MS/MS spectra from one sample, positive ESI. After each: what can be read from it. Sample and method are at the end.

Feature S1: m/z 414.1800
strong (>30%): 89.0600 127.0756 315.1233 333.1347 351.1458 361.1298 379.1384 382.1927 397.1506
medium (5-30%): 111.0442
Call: By mass alone: 127.0756 C7H11O2+, 111.0442 C6H7O2+, 89.0600 C4H9O2+. Observed at 4.2 min.

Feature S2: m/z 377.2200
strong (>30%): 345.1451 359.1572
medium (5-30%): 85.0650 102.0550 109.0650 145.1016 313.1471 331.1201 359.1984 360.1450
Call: By mass alone: 145.1016 C11H13+, 109.0650 C7H9O+, 102.0550 C4H8NO2+, 85.0650 C5H9O+. Observed at 4.2 min.

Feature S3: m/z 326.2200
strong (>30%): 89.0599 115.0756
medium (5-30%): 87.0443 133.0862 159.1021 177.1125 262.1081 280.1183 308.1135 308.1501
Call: By mass alone: 133.0862 C6H13O3+, 115.0756 C6H11O2+, 89.0599 C4H9O2+, 87.0443 C4H7O2+. Observed at 4.0 min.

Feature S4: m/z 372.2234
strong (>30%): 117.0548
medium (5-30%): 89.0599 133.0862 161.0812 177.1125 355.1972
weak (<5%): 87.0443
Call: [M+NH4]+ of C15H30O9, probably COC(=O)COCCOCCOCCOCCOCCOCCO. Likely class: Carboxylic acids and derivatives. Observed at 4.1 min.
Peaks:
- 89.0599: C4H9O2+
- 117.0548: C5H9O3+
- 133.0862: C6H13O3+
- 161.0812: C7H13O4+
- 177.1125: C8H17O4+
- 355.1972: C15H31O9+ loss of NH3
Ranked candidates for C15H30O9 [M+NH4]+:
- COC(=O)COCCOCCOCCOCCOCCOCCO, p=0.73
- O=C(O)CCOCCOCCOCCOCCOCCOCCO, p=0.05
- none of these, p=0.22

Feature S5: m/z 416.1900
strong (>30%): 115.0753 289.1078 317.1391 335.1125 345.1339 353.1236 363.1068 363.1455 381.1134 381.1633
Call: C19H30NO9+; most likely C19H26O9 as [M+NH4]+. No structure assigned. Observed at 4.1 min.
Peaks:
- 115.0753: C6H11O2+
- 289.1078: C16H17O5+
- 317.1391: C18H21O5+ loss of CH9NO4
- 335.1125: C17H19O7+ loss of C2H11NO2
- 345.1339: C19H21O6+ loss of H9NO3
- 353.1236: C17H21O8+ loss of C2H9NO
- 363.1455: C19H23O7+ loss of 2 H2O + NH3

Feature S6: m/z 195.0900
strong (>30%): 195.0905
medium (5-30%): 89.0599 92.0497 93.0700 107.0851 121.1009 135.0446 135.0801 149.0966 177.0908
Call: Tentative composition C11H12N2Na+. This ion alone may not settle the call. Observed at 4.1 min.

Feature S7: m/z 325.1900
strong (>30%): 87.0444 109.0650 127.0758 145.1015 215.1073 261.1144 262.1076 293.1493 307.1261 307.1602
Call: By mass alone: 145.1015 C11H13+, 127.0758 C7H11O2+, 109.0650 C7H9O+, 87.0444 C4H7O2+. Observed at 4.0 min.

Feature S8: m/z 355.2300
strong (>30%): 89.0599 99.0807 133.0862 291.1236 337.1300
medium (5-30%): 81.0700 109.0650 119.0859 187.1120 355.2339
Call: By mass alone: 133.0862 C6H13O3+, 119.0859 C9H11+, 109.0650 C7H9O+, 99.0807 C6H11O+, 89.0599 C4H9O2+, 81.0700 C6H9+. Observed at 4.2 min.

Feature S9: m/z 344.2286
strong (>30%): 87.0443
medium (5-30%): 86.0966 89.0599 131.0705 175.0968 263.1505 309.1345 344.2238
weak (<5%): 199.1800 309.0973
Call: [M+NH4]+ of C14H30O8; best candidate, uncertain: heptaethylene glycol, OCCOCCOCCOCCOCCOCCOCCO. Observed at 4.0 min.
Peaks:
- 87.0443: C4H7O2+
- 89.0599: C4H9O2+
- 131.0705: C6H11O3+
- 175.0968: C8H15O4+
Ranked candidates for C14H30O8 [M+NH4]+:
- heptaethylene glycol, OCCOCCOCCOCCOCCOCCOCCO, p=0.68
- none of these, p=0.32

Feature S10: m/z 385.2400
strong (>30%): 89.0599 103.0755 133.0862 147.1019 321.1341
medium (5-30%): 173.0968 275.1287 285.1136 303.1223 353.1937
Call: By mass alone: 147.1019 C7H15O3+, 133.0862 C6H13O3+, 103.0755 C5H11O2+, 89.0599 C4H9O2+. Observed at 4.2 min.

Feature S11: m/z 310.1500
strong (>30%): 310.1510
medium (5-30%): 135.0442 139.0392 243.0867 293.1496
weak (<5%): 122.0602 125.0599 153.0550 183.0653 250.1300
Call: C12H24NO8+; most likely C12H20O8 as [M+NH4]+. No structure assigned. Observed at 4.0 min.
Peaks:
- 125.0599: C7H9O2+
- 135.0442: C8H7O2+
- 139.0392: C7H7O3+
- 153.0550: C8H9O3+
- 183.0653: C9H11O4+
- 243.0867: C11H15O6+ loss of CH9NO2
- 250.1300: C10H20NO6+ loss of C2H4O2
- 310.1510: C12H24NO8+ precursor

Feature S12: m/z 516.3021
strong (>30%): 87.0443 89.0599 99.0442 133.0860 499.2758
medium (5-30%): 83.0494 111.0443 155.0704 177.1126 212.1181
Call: Tentative composition C22H46NO12+. Observed at 4.0 min.
Peaks:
- 83.0494: C5H7O+
- 87.0443: C4H7O2+
- 89.0599: C4H9O2+
- 99.0442: C5H7O2+
- 111.0443: C6H7O2+
- 133.0860: C6H13O3+
- 155.0704: C8H11O3+
- 177.1126: C8H17O4+
- 499.2758: C22H43O12+ loss of NH3
Ranked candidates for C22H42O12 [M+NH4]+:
- OCCOCCOCCOCCOC1COC2C(OCCOCCOCCOCCO)COC12, p=0.28
- O=C(CCCCC(=O)OCCOCCOCCOCCO)OCCOCCOCCOCCO, p=0.06
- OCCOCCOCCOCCOCCOC1COC2C(OCCOCCOCCO)COC12 (in silico), p=0.03
- none of these, p=0.63

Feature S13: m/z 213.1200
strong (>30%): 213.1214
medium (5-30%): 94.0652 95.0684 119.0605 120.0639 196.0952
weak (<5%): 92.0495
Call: No confident match or formula. Observed at 4.0 min.

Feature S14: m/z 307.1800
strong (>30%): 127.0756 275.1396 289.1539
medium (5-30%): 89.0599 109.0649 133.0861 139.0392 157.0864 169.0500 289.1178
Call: By mass alone: 157.0864 C8H13O3+, 133.0861 C6H13O3+, 127.0756 C7H11O2+, 109.0649 C7H9O+, 89.0599 C4H9O2+. Observed at 4.0 min.

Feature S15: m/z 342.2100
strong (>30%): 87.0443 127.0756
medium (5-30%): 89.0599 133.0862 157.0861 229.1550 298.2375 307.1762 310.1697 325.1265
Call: Tentative formulas, best first: C18H32NO3S+ (50% of fragment height). If right, neutral C18H31NO3S, [M+H]+. If C18H32NO3S+: fragments: 298.2375 C17H32NO3+, 157.0861 C8H13O3+, 127.0756 C7H11O2+, 87.0443 C4H7O2+. Observed at 4.0 min.

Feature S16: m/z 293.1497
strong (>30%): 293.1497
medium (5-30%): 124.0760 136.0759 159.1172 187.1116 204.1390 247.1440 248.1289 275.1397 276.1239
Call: C15H21N2O4+; most likely C15H20N2O4 as [M+H]+. No structure assigned. Observed at 4.0 min.
Peaks:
- 124.0760: C7H10NO+
- 136.0759: C8H10NO+
- 159.1172: C12H15+
- 187.1116: C13H15O+
- 204.1390: C13H18NO+ loss of C2H3NO3
- 247.1440: C14H19N2O2+ loss of CH2O2
- 248.1289: C14H18NO3+ loss of CH3NO
- 275.1397: C15H19N2O3+ loss of H2O
- 276.1239: C15H18NO4+ loss of NH3
- 293.1497: C15H21N2O4+ precursor

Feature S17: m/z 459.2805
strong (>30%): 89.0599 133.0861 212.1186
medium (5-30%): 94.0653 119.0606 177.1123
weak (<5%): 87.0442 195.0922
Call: The ion is C20H43O11+. Likely class: Organooxygen compounds. Observed at 4.1 min.
Peaks:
- 87.0442: C4H7O2+
- 89.0599: C4H9O2+
- 133.0861: C6H13O3+
- 177.1123: C8H17O4+

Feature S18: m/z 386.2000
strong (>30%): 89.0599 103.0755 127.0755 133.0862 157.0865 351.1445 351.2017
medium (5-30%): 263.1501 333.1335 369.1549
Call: Tentative composition C15H32NO10+. Observed at 4.2 min.
Peaks:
- 89.0599: C4H9O2+
- 103.0755: C5H11O2+
- 127.0755: C7H11O2+
- 133.0862: C6H13O3+
- 157.0865: C8H13O3+
- 263.1501: C12H23O6+

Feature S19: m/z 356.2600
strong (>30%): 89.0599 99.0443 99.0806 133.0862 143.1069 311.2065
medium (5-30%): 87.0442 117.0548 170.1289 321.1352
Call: By mass alone: 143.1069 C8H15O2+, 133.0862 C6H13O3+, 117.0548 C5H9O3+, 99.0806 C6H11O+, 99.0443 C5H7O2+, 89.0599 C4H9O2+, 87.0442 C4H7O2+. Observed at 4.1 min.

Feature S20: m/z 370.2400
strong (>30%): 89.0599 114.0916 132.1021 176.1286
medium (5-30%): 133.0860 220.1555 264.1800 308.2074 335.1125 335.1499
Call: By mass alone: 133.0860 C6H13O3+, 132.1021 C6H14NO2+, 114.0916 C6H12NO+, 89.0599 C4H9O2+. Observed at 4.2 min.

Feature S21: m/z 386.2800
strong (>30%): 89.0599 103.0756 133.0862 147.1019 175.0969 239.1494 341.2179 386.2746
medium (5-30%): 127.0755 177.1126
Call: By mass alone: 147.1019 C7H15O3+, 133.0862 C6H13O3+, 127.0755 C7H11O2+, 103.0756 C5H11O2+, 89.0599 C4H9O2+. Observed at 3.9 min.

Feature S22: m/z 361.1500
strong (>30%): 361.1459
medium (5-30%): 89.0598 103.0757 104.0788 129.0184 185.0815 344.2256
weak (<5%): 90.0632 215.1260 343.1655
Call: By mass alone: 103.0757 C5H11O2+, 89.0598 C4H9O2+. Tentative formulas, best first: C16H25O9+ (55% of fragment height). Observed at 4.0 min.

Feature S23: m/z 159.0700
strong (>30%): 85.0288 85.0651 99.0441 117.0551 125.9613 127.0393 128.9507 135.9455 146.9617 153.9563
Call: Likely inorganic or metal-containing ion. This scan alone may not settle the call. Observed at 3.9 min.

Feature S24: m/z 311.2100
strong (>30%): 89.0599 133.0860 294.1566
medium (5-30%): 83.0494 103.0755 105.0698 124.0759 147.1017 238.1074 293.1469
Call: By mass alone: 147.1017 C7H15O3+, 133.0860 C6H13O3+, 124.0759 C7H10NO+, 105.0698 C8H9+, 103.0755 C5H11O2+, 89.0599 C4H9O2+, 83.0494 C5H7O+. Observed at 4.0 min.

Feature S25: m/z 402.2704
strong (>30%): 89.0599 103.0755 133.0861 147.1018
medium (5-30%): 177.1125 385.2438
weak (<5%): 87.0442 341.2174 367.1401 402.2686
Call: [M+NH4]+ of C17H36O9, probably COCCOCCOCCOCCOCCOCCOCCOCCO. Likely class: Organooxygen compounds. Observed at 4.2 min.
Peaks:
- 89.0599: C4H9O2+
- 103.0755: C5H11O2+
- 133.0861: C6H13O3+
- 147.1018: C7H15O3+
- 177.1125: C8H17O4+
- 385.2438: C17H37O9+ loss of NH3
- 402.2686: C17H40NO9+ precursor
Ranked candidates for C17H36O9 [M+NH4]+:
- COCCOCCOCCOCCOCCOCCOCCOCCO, p=0.77
- none of these, p=0.23

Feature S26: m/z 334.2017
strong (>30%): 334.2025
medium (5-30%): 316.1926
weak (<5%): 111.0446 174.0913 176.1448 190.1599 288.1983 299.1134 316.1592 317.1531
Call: C19H28NO4+; most likely C19H27NO4 as [M+H]+. No structure assigned. Observed at 4.0 min.
Peaks:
- 111.0446: C6H7O2+
- 174.0913: C11H12NO+
- 190.1599: C13H20N+
- 316.1926: C19H26NO3+ loss of H2O
- 334.2025: C19H28NO4+ precursor

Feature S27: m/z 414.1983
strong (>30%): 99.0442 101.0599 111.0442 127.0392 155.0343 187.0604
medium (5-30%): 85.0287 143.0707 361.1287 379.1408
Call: C16H32NO11+; most likely C16H28O11 as [M+NH4]+. No structure assigned. Observed at 3.9 min.
Peaks:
- 85.0287: C4H5O2+
- 99.0442: C5H7O2+
- 101.0599: C5H9O2+
- 111.0442: C6H7O2+
- 127.0392: C6H7O3+
- 143.0707: C7H11O3+
- 155.0343: C7H7O4+
- 187.0604: C8H11O5+

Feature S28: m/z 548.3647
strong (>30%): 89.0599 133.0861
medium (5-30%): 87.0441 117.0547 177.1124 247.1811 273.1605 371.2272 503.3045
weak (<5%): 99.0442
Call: C24H54NO12+; most likely C24H50O12 as [M+NH4]+. No structure assigned. Likely class: Organooxygen compounds. Observed at 4.3 min.
Peaks:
- 87.0441: C4H7O2+
- 89.0599: C4H9O2+
- 99.0442: C5H7O2+
- 117.0547: C5H9O3+
- 133.0861: C6H13O3+
- 177.1124: C8H17O4+
- 371.2272: C16H35O9+
Ranked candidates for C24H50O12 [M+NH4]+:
- CCOCCOCCOCCOCCOCCOCCOCCOCCOCCOCCOCCO (in silico), p=0.13
- none of these, p=0.87

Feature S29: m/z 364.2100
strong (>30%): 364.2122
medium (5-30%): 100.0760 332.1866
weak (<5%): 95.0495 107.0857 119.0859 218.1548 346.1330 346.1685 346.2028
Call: Tentative composition C20H30NO5+. Observed at 4.2 min.
Peaks:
- 95.0495: C6H7O+
- 100.0760: C5H10NO+
- 107.0857: C8H11+
- 119.0859: C9H11+
- 218.1548: C14H20NO+
- 332.1866: C19H26NO4+ loss of CH4O
- 346.2028: C20H28NO4+ loss of H2O
- 364.2122: C20H30NO5+ precursor

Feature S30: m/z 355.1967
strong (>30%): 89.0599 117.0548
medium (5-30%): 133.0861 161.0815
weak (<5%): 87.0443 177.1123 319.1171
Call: [M+H]+ of C15H30O9; best candidate, uncertain: COC(=O)COCCOCCOCCOCCOCCOCCO. Likely class: Carboxylic acids and derivatives. Observed at 4.1 min.
Peaks:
- 89.0599: C4H9O2+
- 117.0548: C5H9O3+
- 133.0861: C6H13O3+
- 161.0815: C7H13O4+
Ranked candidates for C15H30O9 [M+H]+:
- COC(=O)COCCOCCOCCOCCOCCOCCO, p=0.61
- none of these, p=0.39

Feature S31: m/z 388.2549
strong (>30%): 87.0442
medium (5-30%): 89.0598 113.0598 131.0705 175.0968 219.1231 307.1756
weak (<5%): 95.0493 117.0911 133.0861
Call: [M+NH4]+ of C16H34O9; best candidate, uncertain: Octaethylene glycol, OCCOCCOCCOCCOCCOCCOCCOCCO. Likely class: Organooxygen compounds. Observed at 4.3 min.
Peaks:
- 87.0442: C4H7O2+
- 89.0598: C4H9O2+
- 113.0598: C6H9O2+
- 131.0705: C6H11O3+
- 133.0861: C6H13O3+
- 175.0968: C8H15O4+
- 307.1756: C14H27O7+ loss of C2H11NO2
Ranked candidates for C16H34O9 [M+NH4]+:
- Octaethylene glycol, OCCOCCOCCOCCOCCOCCOCCOCCO, p=0.59
- none of these, p=0.41

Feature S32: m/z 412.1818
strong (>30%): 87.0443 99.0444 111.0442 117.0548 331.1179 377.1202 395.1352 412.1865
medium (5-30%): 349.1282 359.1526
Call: By mass alone: 117.0548 C5H9O3+, 111.0442 C6H7O2+, 99.0444 C5H7O2+, 87.0443 C4H7O2+. Observed at 4.0 min.

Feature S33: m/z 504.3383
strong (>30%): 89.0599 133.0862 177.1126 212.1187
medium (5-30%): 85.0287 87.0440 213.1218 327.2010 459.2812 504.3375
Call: Tentative composition C22H50NO11+. Observed at 4.1 min.
Peaks:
- 85.0287: C4H5O2+
- 87.0440: C4H7O2+
- 89.0599: C4H9O2+
- 133.0862: C6H13O3+
- 177.1126: C8H17O4+
- 327.2010: C14H31O8+
- 459.2812: C20H43O11+ loss of C2H7N
- 504.3375: C22H50NO11+ precursor
Ranked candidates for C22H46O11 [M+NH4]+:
- CCOCCOCCOCCOCCOCCOCCOCCOCCOCCOCCO, p=0.24
- none of these, p=0.76

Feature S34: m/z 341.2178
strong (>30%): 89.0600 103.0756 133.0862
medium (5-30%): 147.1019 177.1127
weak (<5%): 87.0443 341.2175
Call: [M+H]+ of C15H32O8; best candidate, uncertain: COCCOCCOCCOCCOCCOCCOCCO. Likely class: Organooxygen compounds. Observed at 3.9 min.
Peaks:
- 89.0600: C4H9O2+
- 103.0756: C5H11O2+
- 133.0862: C6H13O3+
- 147.1019: C7H15O3+
- 177.1127: C8H17O4+
- 341.2175: C15H33O8+ precursor
Ranked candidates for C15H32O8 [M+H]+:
- COCCOCCOCCOCCOCCOCCOCCO, p=0.70
- none of these, p=0.30

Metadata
Source given for the study: environmental samples
Instrument: Q Exactive
Setting: coral reef, Moorea
Extract: solid-phase extraction (PPL)
Material: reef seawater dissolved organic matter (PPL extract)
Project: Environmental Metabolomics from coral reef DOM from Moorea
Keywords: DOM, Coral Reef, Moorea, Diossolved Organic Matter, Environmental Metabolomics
